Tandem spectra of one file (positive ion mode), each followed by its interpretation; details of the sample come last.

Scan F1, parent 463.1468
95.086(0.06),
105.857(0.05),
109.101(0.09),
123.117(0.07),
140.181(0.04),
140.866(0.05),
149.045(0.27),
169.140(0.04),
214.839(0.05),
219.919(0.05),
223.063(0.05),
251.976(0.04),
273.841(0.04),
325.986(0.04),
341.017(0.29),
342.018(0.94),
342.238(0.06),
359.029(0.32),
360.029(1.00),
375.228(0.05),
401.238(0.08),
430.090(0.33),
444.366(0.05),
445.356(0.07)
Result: Small ions: 123.117 C9H15+, 109.101 C8H13+, 95.086 C7H11+. No confident formula. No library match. RT = 2991 s

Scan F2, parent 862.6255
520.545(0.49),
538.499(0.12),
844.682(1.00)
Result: Best ion formula, uncertain: C46H88NO13+. A better scan would help confirm this. Much of the strong signal is not assigned to this ion. RT = 3013 s

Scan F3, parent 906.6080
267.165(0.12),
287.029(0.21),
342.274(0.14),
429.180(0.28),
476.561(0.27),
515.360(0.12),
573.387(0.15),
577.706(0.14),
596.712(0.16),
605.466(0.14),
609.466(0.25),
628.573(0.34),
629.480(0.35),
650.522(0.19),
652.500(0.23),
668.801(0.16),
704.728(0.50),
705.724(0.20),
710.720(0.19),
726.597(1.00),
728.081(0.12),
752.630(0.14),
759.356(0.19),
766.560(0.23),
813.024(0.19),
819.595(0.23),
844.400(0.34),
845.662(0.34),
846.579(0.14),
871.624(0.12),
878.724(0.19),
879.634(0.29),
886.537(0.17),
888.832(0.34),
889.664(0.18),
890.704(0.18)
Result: Best ion formula, uncertain: C47H89NO13P+. A better scan would help confirm this. RT = 3025 s

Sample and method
Species: Homo sapiens
MS platform: LTQ Orbitrap Velos
Preparation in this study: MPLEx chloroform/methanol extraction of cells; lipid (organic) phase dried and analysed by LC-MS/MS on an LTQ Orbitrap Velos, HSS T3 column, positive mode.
Run details: method: lipidomics LC-MS/MS, positive mode, HSS T3, LTQ Orbitrap Velos; material: primary lung fibroblasts; treatment: icMERS-CoV infection; time: 12 h
Title: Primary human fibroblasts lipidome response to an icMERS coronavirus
